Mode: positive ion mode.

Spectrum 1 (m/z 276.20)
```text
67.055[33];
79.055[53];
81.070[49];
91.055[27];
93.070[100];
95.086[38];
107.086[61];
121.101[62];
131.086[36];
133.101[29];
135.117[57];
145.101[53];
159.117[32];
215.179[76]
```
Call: By mass alone: 67.055 C5H7+. tR 371 s.

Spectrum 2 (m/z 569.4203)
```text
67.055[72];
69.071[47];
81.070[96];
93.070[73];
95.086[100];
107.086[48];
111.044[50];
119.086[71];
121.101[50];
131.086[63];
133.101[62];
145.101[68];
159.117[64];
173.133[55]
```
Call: By mass alone: 173.133 C13H17+, 159.117 C12H15+, 131.086 C10H11+, 119.086 C9H11+, 111.044 C6H7O2+, 107.086 C8H11+, 95.086 C7H11+, 93.070 C7H9+, 81.070 C6H9+, 69.071 C5H9+, 67.055 C5H7+. tR 372 s.

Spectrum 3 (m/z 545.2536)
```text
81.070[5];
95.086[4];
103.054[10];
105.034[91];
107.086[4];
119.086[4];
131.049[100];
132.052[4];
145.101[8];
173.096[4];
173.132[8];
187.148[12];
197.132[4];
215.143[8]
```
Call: By mass alone: 173.132 C13H17+, 103.054 C8H7+. tR 377 s.

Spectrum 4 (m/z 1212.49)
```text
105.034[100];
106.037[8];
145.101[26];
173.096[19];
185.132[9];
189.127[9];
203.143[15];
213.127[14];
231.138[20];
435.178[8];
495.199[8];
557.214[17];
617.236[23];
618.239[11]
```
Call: Unknown. tR 346 s.

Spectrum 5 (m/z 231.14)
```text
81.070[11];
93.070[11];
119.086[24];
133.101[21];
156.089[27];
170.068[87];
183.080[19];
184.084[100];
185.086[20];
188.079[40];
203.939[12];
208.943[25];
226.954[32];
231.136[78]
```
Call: By mass alone: 119.086 C9H11+, 93.070 C7H9+, 81.070 C6H9+. tR 274 s.

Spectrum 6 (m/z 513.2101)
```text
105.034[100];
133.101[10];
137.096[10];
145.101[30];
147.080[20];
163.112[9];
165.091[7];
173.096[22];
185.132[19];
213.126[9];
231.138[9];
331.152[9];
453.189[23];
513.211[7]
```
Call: By mass alone: 163.112 C11H15O+, 137.096 C9H13O+. tR 238 s.

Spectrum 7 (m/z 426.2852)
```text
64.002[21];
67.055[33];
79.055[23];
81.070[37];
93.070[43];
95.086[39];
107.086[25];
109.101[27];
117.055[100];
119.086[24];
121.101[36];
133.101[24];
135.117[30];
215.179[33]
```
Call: By mass alone: 119.086 C9H11+, 117.055 C5H9O3+, 109.101 C8H13+, 107.086 C8H11+, 95.086 C7H11+, 93.070 C7H9+, 81.070 C6H9+, 79.055 C6H7+, 67.055 C5H7+. tR 383 s.

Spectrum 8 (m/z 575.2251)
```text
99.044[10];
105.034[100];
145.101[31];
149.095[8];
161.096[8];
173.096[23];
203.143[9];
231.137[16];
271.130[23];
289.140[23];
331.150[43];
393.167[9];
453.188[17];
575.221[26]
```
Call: By mass alone: 99.044 C5H7O2+. tR 301 s.

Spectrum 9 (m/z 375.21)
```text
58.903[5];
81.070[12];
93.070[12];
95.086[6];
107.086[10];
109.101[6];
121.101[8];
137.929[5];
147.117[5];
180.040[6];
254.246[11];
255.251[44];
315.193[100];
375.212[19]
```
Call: By mass alone: 109.101 C8H13+, 107.086 C8H11+, 95.086 C7H11+, 93.070 C7H9+, 81.070 C6H9+. tR 297 s.

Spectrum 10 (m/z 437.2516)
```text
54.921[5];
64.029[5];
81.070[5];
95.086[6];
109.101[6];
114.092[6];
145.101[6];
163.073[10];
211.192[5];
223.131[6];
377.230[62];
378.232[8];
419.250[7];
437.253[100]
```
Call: By mass alone: 114.092 C6H12NO+, 109.101 C8H13+, 95.086 C7H11+, 81.070 C6H9+. tR 258 s.

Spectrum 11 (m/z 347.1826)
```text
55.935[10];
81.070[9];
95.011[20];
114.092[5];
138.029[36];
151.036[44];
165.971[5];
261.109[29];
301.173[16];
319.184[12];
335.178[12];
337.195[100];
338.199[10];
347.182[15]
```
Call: By mass alone: 114.092 C6H12NO+, 81.070 C6H9+. tR 318 s.

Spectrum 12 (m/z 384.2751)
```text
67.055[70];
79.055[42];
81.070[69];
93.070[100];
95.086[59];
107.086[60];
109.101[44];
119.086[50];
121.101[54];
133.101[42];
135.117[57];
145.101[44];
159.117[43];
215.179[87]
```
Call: By mass alone: 159.117 C12H15+, 119.086 C9H11+, 109.101 C8H13+, 107.086 C8H11+, 95.086 C7H11+, 93.070 C7H9+, 81.070 C6H9+, 79.055 C6H7+, 67.055 C5H7+. tR 352 s.

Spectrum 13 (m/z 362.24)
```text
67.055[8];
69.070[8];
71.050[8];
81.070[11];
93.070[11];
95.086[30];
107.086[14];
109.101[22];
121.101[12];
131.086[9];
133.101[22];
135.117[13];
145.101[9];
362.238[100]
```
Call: By mass alone: 131.086 C10H11+, 109.101 C8H13+, 107.086 C8H11+, 95.086 C7H11+, 93.070 C7H9+, 81.070 C6H9+, 71.050 C4H7O+, 69.070 C5H9+, 67.055 C5H7+. tR 360 s.

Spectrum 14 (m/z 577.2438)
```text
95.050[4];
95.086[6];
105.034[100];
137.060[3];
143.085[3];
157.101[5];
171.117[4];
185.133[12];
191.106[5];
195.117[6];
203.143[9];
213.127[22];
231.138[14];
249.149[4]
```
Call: By mass alone: 157.101 C12H13+, 95.086 C7H11+. tR 346 s.

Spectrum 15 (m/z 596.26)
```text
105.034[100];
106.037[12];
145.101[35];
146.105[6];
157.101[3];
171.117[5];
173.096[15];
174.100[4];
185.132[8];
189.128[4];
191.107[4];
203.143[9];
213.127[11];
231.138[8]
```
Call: By mass alone: 171.117 C13H15+. tR 346 s.

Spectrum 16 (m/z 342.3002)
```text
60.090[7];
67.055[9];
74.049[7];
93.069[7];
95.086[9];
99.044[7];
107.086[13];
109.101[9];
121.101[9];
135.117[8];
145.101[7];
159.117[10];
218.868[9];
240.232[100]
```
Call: By mass alone: 109.101 C8H13+, 107.086 C8H11+, 99.044 C5H7O2+, 95.086 C7H11+, 67.055 C5H7+. tR 268 s.

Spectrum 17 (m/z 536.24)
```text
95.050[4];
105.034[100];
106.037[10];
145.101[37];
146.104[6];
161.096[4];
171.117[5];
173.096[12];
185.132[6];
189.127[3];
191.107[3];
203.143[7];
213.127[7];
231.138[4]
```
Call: By mass alone: 171.117 C13H15+. tR 346 s.

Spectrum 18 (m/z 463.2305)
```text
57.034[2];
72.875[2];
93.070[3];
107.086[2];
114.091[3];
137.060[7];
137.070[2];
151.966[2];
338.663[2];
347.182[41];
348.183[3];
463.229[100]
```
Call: By mass alone: 137.060 C8H9O2+, 114.091 C6H12NO+, 107.086 C8H11+, 93.070 C7H9+. tR 235 s.

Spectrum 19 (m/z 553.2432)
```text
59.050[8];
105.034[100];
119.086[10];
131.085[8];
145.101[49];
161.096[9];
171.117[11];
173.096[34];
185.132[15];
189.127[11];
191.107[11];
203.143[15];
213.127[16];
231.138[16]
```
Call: By mass alone: 171.117 C13H15+, 131.085 C10H11+, 119.086 C9H11+, 59.050 C3H7O+. tR 301 s.

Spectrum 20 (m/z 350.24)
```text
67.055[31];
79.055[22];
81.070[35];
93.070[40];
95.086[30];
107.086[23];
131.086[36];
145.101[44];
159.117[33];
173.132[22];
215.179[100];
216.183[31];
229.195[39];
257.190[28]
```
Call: Tentative composition C21H33O4+. What was isolated is the M+1 isotope of that ion. Estimated probability 0.87. tR 352 s.

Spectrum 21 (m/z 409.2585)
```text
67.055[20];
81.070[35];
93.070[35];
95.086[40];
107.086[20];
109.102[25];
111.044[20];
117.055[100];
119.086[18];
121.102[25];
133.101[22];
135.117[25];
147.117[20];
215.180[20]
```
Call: By mass alone: 119.086 C9H11+, 117.055 C5H9O3+, 111.044 C6H7O2+, 109.102 C8H13+, 107.086 C8H11+, 95.086 C7H11+, 93.070 C7H9+, 81.070 C6H9+, 67.055 C5H7+. tR 383 s.

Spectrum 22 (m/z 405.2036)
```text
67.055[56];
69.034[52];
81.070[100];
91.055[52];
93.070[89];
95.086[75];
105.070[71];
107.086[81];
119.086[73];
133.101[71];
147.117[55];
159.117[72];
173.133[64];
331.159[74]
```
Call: By mass alone: 173.133 C13H17+, 159.117 C12H15+, 119.086 C9H11+, 107.086 C8H11+, 105.070 C8H9+, 95.086 C7H11+, 93.070 C7H9+, 91.055 C7H7+, 81.070 C6H9+, 69.034 C4H5O+, 67.055 C5H7+. Possible markers: 91.055 (benzyl or tropylium). tR 352 s.

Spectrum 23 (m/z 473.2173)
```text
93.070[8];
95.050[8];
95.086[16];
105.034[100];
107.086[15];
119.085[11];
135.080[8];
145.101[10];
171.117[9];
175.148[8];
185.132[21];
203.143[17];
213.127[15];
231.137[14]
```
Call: By mass alone: 171.117 C13H15+, 119.085 C9H11+, 107.086 C8H11+, 95.086 C7H11+, 95.050 C6H7O+, 93.070 C7H9+. tR 238 s.

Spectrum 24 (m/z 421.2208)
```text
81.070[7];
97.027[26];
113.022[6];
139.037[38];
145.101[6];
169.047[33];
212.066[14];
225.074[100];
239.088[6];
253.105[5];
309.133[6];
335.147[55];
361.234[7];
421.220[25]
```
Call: By mass alone: 81.070 C6H9+. tR 300 s.

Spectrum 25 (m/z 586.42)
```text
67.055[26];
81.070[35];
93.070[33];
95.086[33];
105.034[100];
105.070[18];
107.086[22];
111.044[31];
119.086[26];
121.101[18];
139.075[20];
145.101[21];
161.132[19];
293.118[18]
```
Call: By mass alone: 161.132 C12H17+, 119.086 C9H11+, 111.044 C6H7O2+, 107.086 C8H11+, 105.070 C8H9+, 95.086 C7H11+, 93.070 C7H9+, 81.070 C6H9+, 67.055 C5H7+. tR 373 s.

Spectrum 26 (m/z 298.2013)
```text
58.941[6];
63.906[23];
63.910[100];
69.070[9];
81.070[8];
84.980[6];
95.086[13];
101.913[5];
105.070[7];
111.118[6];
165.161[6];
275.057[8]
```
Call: By mass alone: 105.070 C8H9+, 95.086 C7H11+, 81.070 C6H9+, 69.070 C5H9+. tR 238 s.

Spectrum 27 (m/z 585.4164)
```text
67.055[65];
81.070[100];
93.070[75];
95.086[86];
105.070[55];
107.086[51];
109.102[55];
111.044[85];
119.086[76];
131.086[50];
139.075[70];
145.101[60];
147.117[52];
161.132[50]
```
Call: By mass alone: 161.132 C12H17+, 131.086 C10H11+, 119.086 C9H11+, 111.044 C6H7O2+, 109.102 C8H13+, 107.086 C8H11+, 105.070 C8H9+, 95.086 C7H11+, 93.070 C7H9+, 81.070 C6H9+, 67.055 C5H7+. tR 372 s.

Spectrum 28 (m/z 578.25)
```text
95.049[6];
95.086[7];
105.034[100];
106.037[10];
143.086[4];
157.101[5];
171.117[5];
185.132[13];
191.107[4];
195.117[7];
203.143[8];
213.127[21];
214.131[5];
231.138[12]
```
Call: By mass alone: 157.101 C12H13+, 95.086 C7H11+, 95.049 C6H7O+. tR 346 s.

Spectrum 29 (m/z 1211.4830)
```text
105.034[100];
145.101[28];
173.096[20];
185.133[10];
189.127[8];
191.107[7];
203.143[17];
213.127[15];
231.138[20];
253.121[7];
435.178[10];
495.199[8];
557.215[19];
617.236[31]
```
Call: Not annotated. tR 346 s.

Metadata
Source: Euphorbiaceae
Mass spectrometer: Q-Exactive Plus
Preparation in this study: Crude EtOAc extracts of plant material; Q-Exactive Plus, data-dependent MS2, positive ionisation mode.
Method: Q-Exactive Plus, ddMS2, positive mode
Extract: ethyl acetate
Material: plant crude extract
Setting: New Caledonia
Study: New Caledonian Euphorbiaceae part1
Accession: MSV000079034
